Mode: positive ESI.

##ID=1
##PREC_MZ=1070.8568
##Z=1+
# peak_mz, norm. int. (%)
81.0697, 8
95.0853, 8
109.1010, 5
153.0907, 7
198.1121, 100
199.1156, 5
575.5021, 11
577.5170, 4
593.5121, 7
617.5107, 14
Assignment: Small ions: 95.0853 C7H11+, 81.0697 C6H9+. tR 11.1 min.

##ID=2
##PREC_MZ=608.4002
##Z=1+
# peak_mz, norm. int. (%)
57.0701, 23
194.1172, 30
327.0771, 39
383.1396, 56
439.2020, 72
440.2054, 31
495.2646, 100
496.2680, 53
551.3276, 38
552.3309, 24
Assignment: Ion formula C31H54N5O7+; adduct and structure open. A better scan would help confirm this. tR 11.3 min.

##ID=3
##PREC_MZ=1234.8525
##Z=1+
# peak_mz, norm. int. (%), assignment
93.0697, 22, C7H9+
95.0854, 35, C7H11+
109.1010, 24, C8H13+
121.1010, 23, 
135.1167, 19, C10H15+
261.2210, 29, C18H29O+
335.2573, 100, C21H35O3+
337.2729, 34, C21H37O3+
595.4706, 19, 
613.4807, 42, 
Assignment: Tentative composition C64H125NNaO17S+. Another ion of the same compound would help confirm this. Confidence 0.76. tR 11.5 min.

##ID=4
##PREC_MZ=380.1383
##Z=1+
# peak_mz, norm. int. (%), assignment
91.0541, 49, C7H7+ benzyl/tropylium
132.0806, 100, C9H10N+
133.0840, 5, 
323.1171, 9, C22H15N2O+
380.1384, 86, C24H18N3O2+ (precursor)
Assignment: Likely Benzomalvin B, CN1C(=O)c2ccccc2-n2c(nc3ccccc3c2=O)C1=Cc1ccccc1 (C24H17N3O2, [M+H]+). Confidence 0.73. tR 11.5 min.
Candidates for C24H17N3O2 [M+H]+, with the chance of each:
  Benzomalvin B, CN1C(=O)c2ccccc2-n2c(nc3ccccc3c2=O)C1=Cc1ccccc1: 73%
  something else: 27%

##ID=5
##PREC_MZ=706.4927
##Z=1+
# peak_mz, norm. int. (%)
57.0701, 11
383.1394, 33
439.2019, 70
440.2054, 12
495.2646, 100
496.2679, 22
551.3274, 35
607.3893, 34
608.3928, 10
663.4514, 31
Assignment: Small ions: 57.0701 C4H9+. Formula candidates: C46H64N3O3+ (70% of fragment height). tR 11.2 min.

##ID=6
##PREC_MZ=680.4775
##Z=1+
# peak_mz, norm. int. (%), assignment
383.1396, 24, C22H24O4P+
439.2020, 53, C26H32O4P+
495.2646, 100, C30H40O4P+
496.2682, 19, 
551.3275, 46, C34H48O4P+
552.3314, 11, 
607.3895, 47, C38H56O4P+
608.3929, 13, 
663.4515, 39, C42H64O4P+
664.4550, 11, 
Assignment: Likely Tris(2,4-di-tert-butylphenyl)phosphate, CC(C)(C)c1ccc(OP(=O)(Oc2ccc(C(C)(C)C)cc2C(C)(C)C)Oc2ccc(C(C)(C)C)cc2C(C)(C)C)c(C(C)(C)C)c1 (C42H63O4P, [M+NH4]+). Confidence 0.86. tR 11.2 min.
Candidates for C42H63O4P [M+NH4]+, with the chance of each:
  Tris(2,4-di-tert-butylphenyl)phosphate, CC(C)(C)c1ccc(OP(=O)(Oc2ccc(C(C)(C)C)cc2C(C)(C)C)Oc2ccc(C(C)(C)C)cc2C(C)(C)C)c(C(C)(C)C)c1: 86%
  something else: 14%

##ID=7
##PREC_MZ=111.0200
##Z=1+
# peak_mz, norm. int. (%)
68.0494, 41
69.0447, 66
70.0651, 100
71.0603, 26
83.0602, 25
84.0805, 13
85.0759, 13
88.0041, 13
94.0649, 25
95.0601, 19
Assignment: Not annotated. tR 11.1 min.

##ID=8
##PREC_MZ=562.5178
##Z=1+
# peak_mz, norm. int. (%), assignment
62.0602, 30, C2H8NO+
81.0698, 3, 
95.0853, 2, 
282.2786, 7, C18H36NO+
300.2888, 2, 
306.2784, 100, C20H36NO+
307.2831, 10, 
324.2887, 28, C20H38NO2+
325.2920, 3, 
Assignment: C36H68NO3+; most likely C36H67NO3 as [M+H]+. No structure assigned. Confidence 0.78. tR 11.3 min.
Candidates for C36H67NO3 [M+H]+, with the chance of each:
  CCCCCC=CCC=CCCCCCCCC(=O)NCCOC(=O)CCCCCCCCCCCCCCC (in silico): 15%
  N-hexadecanoyl-N-(2-hydroxyethyl)octadeca-9,12-dienamide, CCCCCC=CCC=CCCCCCCCC(=O)N(CCO)C(=O)CCCCCCCCCCCCCCC: 7%
  2-(hexadecanoylamino)ethyl (9Z,12Z)-octadeca-9,12-dienoate, CCCCCC=CCC=CCCCCCCCC(=O)OCCNC(=O)CCCCCCCCCCCCCCC: 6%
  something else: 72%

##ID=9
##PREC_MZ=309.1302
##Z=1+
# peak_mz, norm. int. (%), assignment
59.0493, 4, C3H7O+
69.0700, 1, C5H9+
83.0855, 1, C6H11+
98.0599, 2, 
117.0907, 1, C6H13O2+
309.1302, 100, C14H22NaO6+ (precursor)
Assignment: C14H22NaO6+; most likely C14H22O6 as [M+Na]+. No structure assigned. A better scan would help confirm this. Confidence 0.70. tR 11.4 min.

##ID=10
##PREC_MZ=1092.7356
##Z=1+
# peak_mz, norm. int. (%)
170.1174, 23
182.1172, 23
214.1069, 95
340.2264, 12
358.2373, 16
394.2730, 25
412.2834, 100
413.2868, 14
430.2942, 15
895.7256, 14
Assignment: Small ions: 170.1174 C9H16NO2+. tR 11.2 min.

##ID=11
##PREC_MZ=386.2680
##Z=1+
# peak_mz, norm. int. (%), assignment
170.1172, 46, C9H16NO2+
173.1322, 28, C13H17+
175.1480, 10, C13H19+
191.1792, 17, C14H23+
196.0966, 10, C10H14NO3+
196.1330, 27, C11H18NO2+
214.1069, 92, 
368.2575, 60, C24H34NO2+
369.2604, 11, 
386.2678, 100, C24H36NO3+ (precursor)
Assignment: C24H36NO3+; most likely C24H35NO3 as [M+H]+. No structure assigned. Confidence 0.92. tR 11.2 min.

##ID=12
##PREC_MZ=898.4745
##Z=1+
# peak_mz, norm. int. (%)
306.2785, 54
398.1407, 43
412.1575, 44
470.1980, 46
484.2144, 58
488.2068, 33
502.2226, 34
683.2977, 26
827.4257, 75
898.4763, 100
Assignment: Unassigned. tR 11.4 min.

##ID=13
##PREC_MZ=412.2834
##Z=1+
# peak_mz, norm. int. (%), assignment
170.1172, 16, C9H16NO2+
182.1172, 67, C10H16NO2+
196.0965, 10, C10H14NO3+
213.1634, 14, C16H21+
214.1070, 100, 
225.1636, 9, C17H21+
231.1738, 8, C16H23O+
384.2890, 9, C25H38NO2+
394.2732, 25, C26H36NO2+
412.2836, 55, C26H38NO3+ (precursor)
Assignment: Ion formula C26H38NO3+; adduct and structure open. Confidence 0.99. tR 11.3 min.

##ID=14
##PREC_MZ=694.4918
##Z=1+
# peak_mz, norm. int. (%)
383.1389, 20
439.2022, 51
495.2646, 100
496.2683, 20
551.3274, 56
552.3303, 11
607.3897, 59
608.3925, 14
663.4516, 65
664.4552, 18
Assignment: Precursor loses CH5N to 663.4516. tR 11.2 min.

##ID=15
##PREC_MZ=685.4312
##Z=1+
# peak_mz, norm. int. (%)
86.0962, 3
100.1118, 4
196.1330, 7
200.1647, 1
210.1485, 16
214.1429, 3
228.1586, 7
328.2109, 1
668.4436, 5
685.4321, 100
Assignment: Small ions: 100.1118 C6H14N+, 86.0962 C5H12N+. tR 11.4 min.

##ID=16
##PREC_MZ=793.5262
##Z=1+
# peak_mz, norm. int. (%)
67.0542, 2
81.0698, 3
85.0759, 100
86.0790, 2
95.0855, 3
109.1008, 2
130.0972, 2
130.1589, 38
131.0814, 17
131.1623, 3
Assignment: Small ions: 131.0814 C5H11N2O2+, 130.1589 C8H20N+, 85.0759 C4H9N2+. tR 11.3 min.

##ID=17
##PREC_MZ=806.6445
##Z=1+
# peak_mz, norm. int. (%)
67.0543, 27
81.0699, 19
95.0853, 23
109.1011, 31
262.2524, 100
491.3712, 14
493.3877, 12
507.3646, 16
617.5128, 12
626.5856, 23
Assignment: Small ions: 109.1011 C8H13+, 95.0853 C7H11+, 81.0699 C6H9+, 67.0543 C5H7+. tR 11.3 min.

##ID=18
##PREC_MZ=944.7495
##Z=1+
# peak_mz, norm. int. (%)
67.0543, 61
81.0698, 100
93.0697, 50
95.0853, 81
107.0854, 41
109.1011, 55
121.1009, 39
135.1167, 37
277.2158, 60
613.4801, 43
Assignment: Small ions: 135.1167 C10H15+, 109.1011 C8H13+, 107.0854 C8H11+, 95.0853 C7H11+, 93.0697 C7H9+, 81.0698 C6H9+, 67.0543 C5H7+. tR 11.5 min.

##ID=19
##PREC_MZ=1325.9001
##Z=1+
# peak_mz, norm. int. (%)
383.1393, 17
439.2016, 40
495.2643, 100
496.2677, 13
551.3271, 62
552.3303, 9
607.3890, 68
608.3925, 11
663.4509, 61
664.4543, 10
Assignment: Tentative composition C84H127O8P2+. Another ion of the same compound would help confirm this. Much of the strong signal is not assigned to this ion. tR 11.2 min.

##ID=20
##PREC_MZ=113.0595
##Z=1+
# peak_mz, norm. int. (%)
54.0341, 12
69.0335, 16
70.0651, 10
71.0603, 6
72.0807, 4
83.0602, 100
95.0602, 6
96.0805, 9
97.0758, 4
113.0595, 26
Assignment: Small ions: 83.0602 C4H7N2+, 71.0603 C3H7N2+, 69.0335 C4H5O+, 54.0341 C3H4N+. tR 11.5 min.

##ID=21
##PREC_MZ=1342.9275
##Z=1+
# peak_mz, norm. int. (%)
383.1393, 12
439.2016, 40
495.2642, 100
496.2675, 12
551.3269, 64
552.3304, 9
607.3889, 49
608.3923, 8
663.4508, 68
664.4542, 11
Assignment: Tentative composition C84H130NO8P2+. Another ion of the same compound would help confirm this. Much of the strong signal is not assigned to this ion. tR 11.2 min.

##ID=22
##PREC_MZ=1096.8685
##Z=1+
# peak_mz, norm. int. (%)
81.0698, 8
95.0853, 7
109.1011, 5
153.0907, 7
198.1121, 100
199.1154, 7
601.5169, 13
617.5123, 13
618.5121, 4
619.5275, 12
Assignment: Small ions: 109.1011 C8H13+, 95.0853 C7H11+, 81.0698 C6H9+. tR 11.2 min.

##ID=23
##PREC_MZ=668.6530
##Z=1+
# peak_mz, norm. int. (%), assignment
57.0701, 12, C4H9+
60.0445, 100, C2H6NO+
264.2682, 42, C18H34N+
282.2786, 60, C18H36NO+
300.2890, 44, C18H38NO2+
318.2993, 16, C18H40NO3+
368.3879, 16, C24H50NO+
650.6425, 82, C42H84NO3+
651.6473, 19, 
668.6509, 17, C42H86NO4+ (precursor)
Assignment: Likely the lipid Cer 42:0;O3 (C42H85NO4, [M+H]+). Confidence 0.72. tR 11.1 min.

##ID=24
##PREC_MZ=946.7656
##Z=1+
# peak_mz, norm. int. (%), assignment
67.0542, 81, C5H7+
81.0697, 96, C6H9+
93.0697, 56, C7H9+
95.0854, 100, C7H11+
107.0852, 41, C8H11+
109.1011, 59, C8H13+
121.1010, 47, 
135.1167, 40, C10H15+
261.2206, 40, C18H29O+
277.2154, 40, C18H29O2+
Assignment: Tentative composition C57H104NO9+. tR 11.5 min.

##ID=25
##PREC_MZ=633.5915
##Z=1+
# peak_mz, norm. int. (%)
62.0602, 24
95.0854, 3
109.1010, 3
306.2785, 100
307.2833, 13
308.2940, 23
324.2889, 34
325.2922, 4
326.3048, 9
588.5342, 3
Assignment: Formula candidates: C40H77N2O3+ (84% of fragment height). If right, neutral C40H76N2O3, [M+H]+. Under C40H77N2O3+: fragment formulas: 326.3048 C20H40NO2+, 324.2889 C20H38NO2+, 308.2940 C20H38NO+, 306.2785 C20H36NO+, 62.0602 C2H8NO+. tR 11.4 min.

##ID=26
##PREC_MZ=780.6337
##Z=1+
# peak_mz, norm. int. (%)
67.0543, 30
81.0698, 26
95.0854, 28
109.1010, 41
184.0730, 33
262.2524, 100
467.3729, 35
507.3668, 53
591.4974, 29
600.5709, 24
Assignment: Precursor loses C6H12O6 to 600.5709. Small ions: 109.1010 C8H13+, 95.0854 C7H11+, 81.0698 C6H9+, 67.0543 C5H7+. tR 11.3 min.

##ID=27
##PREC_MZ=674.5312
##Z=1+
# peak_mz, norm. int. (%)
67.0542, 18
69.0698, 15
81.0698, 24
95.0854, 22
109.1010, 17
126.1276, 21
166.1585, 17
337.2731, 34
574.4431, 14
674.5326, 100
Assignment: Small ions: 166.1585 C11H20N+, 126.1276 C8H16N+, 109.1010 C8H13+, 95.0854 C7H11+, 81.0698 C6H9+, 69.0698 C5H9+, 67.0542 C5H7+. Formula candidates: C41H72NO6+ (95% of fragment height). tR 11.1 min.

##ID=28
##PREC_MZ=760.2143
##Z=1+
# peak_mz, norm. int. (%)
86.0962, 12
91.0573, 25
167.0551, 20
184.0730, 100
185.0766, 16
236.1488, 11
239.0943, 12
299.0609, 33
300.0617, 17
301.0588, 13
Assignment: Small ions: 86.0962 C5H12N+. tR 11.1 min.

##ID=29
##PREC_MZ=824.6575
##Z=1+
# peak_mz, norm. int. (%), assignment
67.0542, 8, C5H7+
81.0698, 14, C6H9+
95.0852, 12, C7H11+
121.1010, 10, 
250.2515, 9, C17H32N+
262.2524, 100, C18H32N+
263.2563, 12, 
280.2622, 9, C18H34NO+
626.5839, 17, 
644.5967, 11, C42H78NO3+
Assignment: Tentatively the lipid HexCer 42:3;O3 (C48H89NO9, [M+H]+). Confidence 0.55. tR 11.2 min.

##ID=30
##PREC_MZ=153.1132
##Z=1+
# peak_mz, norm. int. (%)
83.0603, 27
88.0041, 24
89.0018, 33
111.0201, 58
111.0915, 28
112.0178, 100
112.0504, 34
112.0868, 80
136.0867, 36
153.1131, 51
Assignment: Ion formula C7H13N4+; adduct and structure open. tR 11.4 min.

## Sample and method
Species: Alternaria
Mass spectrometer: Q Exactive
Study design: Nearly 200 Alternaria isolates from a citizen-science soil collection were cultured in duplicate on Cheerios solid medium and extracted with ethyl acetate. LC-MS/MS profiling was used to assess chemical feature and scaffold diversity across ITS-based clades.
Material: fungal culture extract
Method: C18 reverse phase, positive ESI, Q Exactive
Extract: ethyl acetate
Time: 3 weeks
Study: Chemical and Genetic Fungal Diversity
